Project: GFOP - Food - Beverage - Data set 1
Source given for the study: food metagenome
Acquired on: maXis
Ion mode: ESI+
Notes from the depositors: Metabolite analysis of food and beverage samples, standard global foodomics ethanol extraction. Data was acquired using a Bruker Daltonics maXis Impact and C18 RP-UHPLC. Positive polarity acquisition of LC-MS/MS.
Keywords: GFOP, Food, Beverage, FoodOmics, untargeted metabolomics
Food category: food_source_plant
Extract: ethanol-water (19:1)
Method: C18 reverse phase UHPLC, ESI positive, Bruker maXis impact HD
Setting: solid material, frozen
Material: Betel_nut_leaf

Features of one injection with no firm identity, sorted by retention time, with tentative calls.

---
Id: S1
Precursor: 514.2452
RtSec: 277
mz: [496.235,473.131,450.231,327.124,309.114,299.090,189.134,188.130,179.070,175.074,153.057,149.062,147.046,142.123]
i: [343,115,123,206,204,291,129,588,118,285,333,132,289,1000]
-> Precursor loses H2O to 496.235, CH2O2 + H2O to 450.231. Tentative formulas, best first: C26H37NNaO8+ (score 0.13, explains 89%). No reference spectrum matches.

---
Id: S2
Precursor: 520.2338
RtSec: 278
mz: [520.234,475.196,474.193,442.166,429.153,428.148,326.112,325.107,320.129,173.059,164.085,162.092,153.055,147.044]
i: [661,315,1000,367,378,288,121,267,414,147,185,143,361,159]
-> C30H34NO7+; most likely C30H33NO7 as [M+H]+. No structure assigned.
Assigned peaks: 520.234 C30H34NO7+ precursor; 474.193 C28H28NO6+; 442.166 C27H24NO5+; 325.107 C19H17O5+; 320.129 C20H18NO3+; 162.092 C10H12NO+; 153.055 C8H9O3+; 147.044 C9H7O2+
Structure candidates for C30H33NO7 [M+H]+, most likely first: 0.11 CCOC1c2c(cc3c4c2CCc2c(OC)cc(O)c(c2-4)CN3C)OCC1c1cc(OC)c(O)c(OC)c1 (in silico); 0.04 CCOCC1c2c(cc3c4c2CCc2c(OC)cc(O)c(c2-4)CN3)OCC1c1cc(OC)c(O)c(OC)c1 (in silico); 0.85 not listed

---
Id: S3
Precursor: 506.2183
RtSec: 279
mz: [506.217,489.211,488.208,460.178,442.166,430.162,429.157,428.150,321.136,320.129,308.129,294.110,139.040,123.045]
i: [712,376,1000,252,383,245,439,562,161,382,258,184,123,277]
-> Precursor loses H2O to 488.208, C2H6O to 460.178. Tentative formulas, best first: C27H33NNaO7+ (score 0.25, explains 90%). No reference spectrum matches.

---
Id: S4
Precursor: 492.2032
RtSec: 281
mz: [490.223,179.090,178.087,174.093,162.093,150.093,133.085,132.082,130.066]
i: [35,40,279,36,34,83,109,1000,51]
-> Fragments with one fitting formula: 132.082 C9H10N+, 130.066 C9H8N+. No formula scored well. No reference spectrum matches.

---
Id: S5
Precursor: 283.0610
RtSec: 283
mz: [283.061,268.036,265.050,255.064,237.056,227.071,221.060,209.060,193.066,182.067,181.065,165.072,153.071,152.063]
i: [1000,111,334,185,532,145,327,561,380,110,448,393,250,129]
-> C16H11O5+; most likely C16H10O5 as [M+H]+. No structure assigned.
Assigned peaks: 283.061 C16H11O5+ precursor; 265.050 C16H9O4+; 237.056 C15H9O3+; 227.071 C14H11O3+; 221.060 C15H9O2+; 209.060 C14H9O2+; 193.066 C14H9O+; 181.065 C13H9O+; 165.072 C13H9+; 153.071 C12H9+

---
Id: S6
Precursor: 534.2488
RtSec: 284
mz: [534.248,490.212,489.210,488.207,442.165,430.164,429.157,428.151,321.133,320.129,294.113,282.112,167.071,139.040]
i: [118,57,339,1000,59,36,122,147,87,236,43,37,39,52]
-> C31H36NO7+; most likely C31H35NO7 as [M+H]+. No structure assigned.
Assigned peaks: 534.248 C31H36NO7+ precursor; 488.207 C29H30NO6+; 320.129 C20H18NO3+; 294.113 C18H16NO3+; 139.040 C7H7O3+

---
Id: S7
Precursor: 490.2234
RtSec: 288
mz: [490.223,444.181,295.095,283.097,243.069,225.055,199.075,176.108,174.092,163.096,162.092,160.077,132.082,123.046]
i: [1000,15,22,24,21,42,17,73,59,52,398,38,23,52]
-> Fragments with one fitting formula: 132.082 C9H10N+. No formula scored well. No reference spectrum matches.

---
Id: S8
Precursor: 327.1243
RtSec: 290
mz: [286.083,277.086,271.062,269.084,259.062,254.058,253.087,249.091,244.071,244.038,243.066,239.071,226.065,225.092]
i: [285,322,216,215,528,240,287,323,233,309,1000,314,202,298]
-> C19H19O5+; most likely C19H18O5 as [M+H]+. No structure assigned.
Assigned peaks: 277.086 C18H13O3+; 271.062 C15H11O5+; 269.084 C16H13O4+; 259.062 C14H11O5+; 253.087 C16H13O3+; 243.066 C14H11O4+; 239.071 C15H11O3+; 225.092 C15H13O2+

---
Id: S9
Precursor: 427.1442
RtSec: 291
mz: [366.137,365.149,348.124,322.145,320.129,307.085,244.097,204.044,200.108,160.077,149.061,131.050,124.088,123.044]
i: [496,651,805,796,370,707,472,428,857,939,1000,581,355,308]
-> Tentative formulas, best first: C21H23N4O4S+ (score 0.15, explains 100%). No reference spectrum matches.

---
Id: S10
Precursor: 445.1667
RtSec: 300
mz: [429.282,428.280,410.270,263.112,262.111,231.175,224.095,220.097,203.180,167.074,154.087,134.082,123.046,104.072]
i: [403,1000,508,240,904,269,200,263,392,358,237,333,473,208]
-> Fragments with one fitting formula: 134.082 C5H12NO3+, 104.072 C4H10NO2+. No formula scored well. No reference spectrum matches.

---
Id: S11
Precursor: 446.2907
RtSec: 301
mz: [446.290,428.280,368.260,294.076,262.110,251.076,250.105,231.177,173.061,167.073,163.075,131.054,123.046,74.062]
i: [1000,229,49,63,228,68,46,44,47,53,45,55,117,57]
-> Best ion formula, uncertain: C26H40NO5+.
Assigned peaks: 446.290 C26H40NO5+ precursor; 428.280 C26H38NO4+; 368.260 C24H34NO2+; 262.110 C14H16NO4+; 231.177 C16H23O+; 173.061 C11H9O2+; 167.073 C9H11O3+; 123.046 C7H7O2+

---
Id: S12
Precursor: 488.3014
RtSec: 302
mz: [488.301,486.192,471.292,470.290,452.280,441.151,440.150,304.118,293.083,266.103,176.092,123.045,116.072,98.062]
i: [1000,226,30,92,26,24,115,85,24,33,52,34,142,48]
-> Precursor loses 2 H2O to 452.280. Fragments with one fitting formula: 116.072 C5H10NO2+. No formula scored well. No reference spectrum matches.

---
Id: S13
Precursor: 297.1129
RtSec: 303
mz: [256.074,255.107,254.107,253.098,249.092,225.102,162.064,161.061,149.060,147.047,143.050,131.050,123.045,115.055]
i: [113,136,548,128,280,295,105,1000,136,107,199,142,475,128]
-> C18H17O4+; most likely C18H16O4 as [M+H]+. No structure assigned.
Assigned peaks: 249.092 C17H13O2+; 161.061 C10H9O2+; 149.060 C9H9O2+; 143.050 C10H7O+; 131.050 C9H7O+; 123.045 C7H7O2+; 115.055 C9H7+

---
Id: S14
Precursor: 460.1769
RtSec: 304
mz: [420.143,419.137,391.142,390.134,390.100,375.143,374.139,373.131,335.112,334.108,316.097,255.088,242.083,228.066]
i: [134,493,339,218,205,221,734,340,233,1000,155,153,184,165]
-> Tentative formulas, best first: C27H26NO6+ (score 0.26, explains 93%). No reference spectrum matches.

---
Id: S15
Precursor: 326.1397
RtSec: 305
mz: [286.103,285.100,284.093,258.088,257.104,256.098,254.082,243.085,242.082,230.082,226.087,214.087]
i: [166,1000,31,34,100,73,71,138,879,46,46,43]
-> C19H20NO4+; most likely C19H19NO4 as [M+H]+. No structure assigned.
Assigned peaks: 256.098 C15H14NO3+; 254.082 C15H12NO3+; 242.082 C14H12NO3+; 230.082 C13H12NO3+; 226.087 C14H12NO2+; 214.087 C13H12NO2+

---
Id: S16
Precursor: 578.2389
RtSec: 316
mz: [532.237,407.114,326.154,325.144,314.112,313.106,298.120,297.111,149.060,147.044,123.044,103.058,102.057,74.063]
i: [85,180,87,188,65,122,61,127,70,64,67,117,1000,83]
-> Fragments with one fitting formula: 102.057 C4H8NO2+. Tentative formulas, best first: C30H37NNaO9+ (score 0.15, explains 90%). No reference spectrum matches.

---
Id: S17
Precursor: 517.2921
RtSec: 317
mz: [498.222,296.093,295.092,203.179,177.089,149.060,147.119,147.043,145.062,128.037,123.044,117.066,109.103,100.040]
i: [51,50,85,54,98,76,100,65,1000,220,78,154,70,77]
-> Fragments with one fitting formula: 147.119 C11H15+, 109.103 C8H13+. Tentative formulas, best first: C28H41N2O7+ (score 0.15, explains 85%). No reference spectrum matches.

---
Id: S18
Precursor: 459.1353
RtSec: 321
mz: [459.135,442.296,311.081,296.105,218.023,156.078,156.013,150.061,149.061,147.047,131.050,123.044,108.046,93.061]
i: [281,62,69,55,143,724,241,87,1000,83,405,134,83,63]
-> Best ion formula, uncertain: C21H23N4O6S+.
Assigned peaks: 459.135 C21H23N4O6S+ precursor; 311.081 C15H11N4O4+; 296.105 C16H14N3O3+; 156.078 C6H10N3O2+; 156.013 C6H6NO2S+; 150.061 C5H12NO2S+; 149.061 C9H9O2+; 131.050 C9H7O+; 123.044 C7H7O2+; 108.046 C6H6NO+

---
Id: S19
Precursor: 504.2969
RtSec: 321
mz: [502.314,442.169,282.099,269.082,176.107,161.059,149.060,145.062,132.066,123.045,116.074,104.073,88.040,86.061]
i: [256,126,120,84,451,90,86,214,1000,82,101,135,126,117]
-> Fragments with one fitting formula: 132.066 C5H10NO3+, 104.073 C4H10NO2+, 88.040 C3H6NO2+, 86.061 C4H8NO+. No formula scored well. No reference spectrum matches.

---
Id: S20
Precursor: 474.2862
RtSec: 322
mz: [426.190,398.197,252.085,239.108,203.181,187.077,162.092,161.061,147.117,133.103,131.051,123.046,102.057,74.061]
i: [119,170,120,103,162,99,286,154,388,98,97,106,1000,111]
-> Tentative formulas, best first: C27H40NO6+ (score 0.52, explains 90%). Assuming C27H40NO6+: fragments: 252.085 C19H10N+, 239.108 C16H15O2+, 203.181 C15H23+, 187.077 C12H11O2+, 162.092 C10H12NO+, 161.061 C10H9O2+, 147.117 C11H15+, 133.103 C10H13+, 131.051 C9H7O+, 123.046 C7H7O2+, 102.057 C4H8NO2+, 74.061 C3H8NO+. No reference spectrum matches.

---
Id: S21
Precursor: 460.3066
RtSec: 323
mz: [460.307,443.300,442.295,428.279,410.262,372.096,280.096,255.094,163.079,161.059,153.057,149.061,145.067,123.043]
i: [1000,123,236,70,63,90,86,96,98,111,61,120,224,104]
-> Best ion formula, uncertain: C27H42NO5+.

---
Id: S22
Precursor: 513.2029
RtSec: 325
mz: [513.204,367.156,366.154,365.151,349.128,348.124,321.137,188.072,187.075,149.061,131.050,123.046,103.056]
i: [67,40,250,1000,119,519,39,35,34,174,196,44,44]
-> Tentative formulas, best first: C30H29N2O6+ (score 0.25, explains 97%); C22H33N4O8S+ (score 0.23, explains 100%). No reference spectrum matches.

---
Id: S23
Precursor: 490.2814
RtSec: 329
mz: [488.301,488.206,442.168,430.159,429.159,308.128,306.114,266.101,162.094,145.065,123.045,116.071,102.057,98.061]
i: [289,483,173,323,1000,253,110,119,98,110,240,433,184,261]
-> Fragments with one fitting formula: 116.071 C5H10NO2+, 102.057 C4H8NO2+. No formula scored well. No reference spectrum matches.

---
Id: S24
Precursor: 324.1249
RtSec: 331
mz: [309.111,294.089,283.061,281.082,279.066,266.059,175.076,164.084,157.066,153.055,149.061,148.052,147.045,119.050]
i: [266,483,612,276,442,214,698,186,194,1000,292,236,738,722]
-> Best ion formula, uncertain: C19H18NO4+.
Assigned peaks: 281.082 C17H13O4+; 279.066 C17H11O4+; 175.076 C11H11O2+; 157.066 C11H9O+; 153.055 C8H9O3+; 149.061 C9H9O2+; 147.045 C9H7O2+; 119.050 C8H7O+

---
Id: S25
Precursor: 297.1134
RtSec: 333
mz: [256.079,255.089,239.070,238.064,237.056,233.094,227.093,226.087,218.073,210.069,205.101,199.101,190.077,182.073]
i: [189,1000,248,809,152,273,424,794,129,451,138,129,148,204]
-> No formula scored well. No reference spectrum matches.

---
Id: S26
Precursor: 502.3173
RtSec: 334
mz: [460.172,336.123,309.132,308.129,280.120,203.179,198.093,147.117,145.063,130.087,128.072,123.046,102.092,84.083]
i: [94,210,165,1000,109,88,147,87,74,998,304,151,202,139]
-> Fragments with one fitting formula: 84.083 C5H10N+. Tentative formulas, best first: C29H44NO6+ (score 0.45, explains 69%). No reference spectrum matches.

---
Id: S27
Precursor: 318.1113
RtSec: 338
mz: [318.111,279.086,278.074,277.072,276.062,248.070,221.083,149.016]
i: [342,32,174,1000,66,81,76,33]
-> C18H17NNaO3+; most likely C18H17NO3 as [M+Na]+. No structure assigned. Another ion of the same compound would help confirm this.
Assigned peaks: 318.111 C18H17NNaO3+ precursor; 248.070 C14H11NNaO2+

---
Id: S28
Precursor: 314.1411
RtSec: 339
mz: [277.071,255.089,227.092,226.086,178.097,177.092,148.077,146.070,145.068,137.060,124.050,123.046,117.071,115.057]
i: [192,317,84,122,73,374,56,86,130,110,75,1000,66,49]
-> Best ion formula, uncertain: C18H20NO4+. Another ion of the same compound would help confirm this.
Assigned peaks: 177.092 C11H13O2+; 148.077 C9H10NO+; 145.068 C10H9O+; 137.060 C8H9O2+; 123.046 C7H7O2+; 117.071 C9H9+

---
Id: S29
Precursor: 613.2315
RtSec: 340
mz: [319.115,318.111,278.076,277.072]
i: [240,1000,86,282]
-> Tentative formulas, best first: C32H37O12+ (score 0.12, explains 100%). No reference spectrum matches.
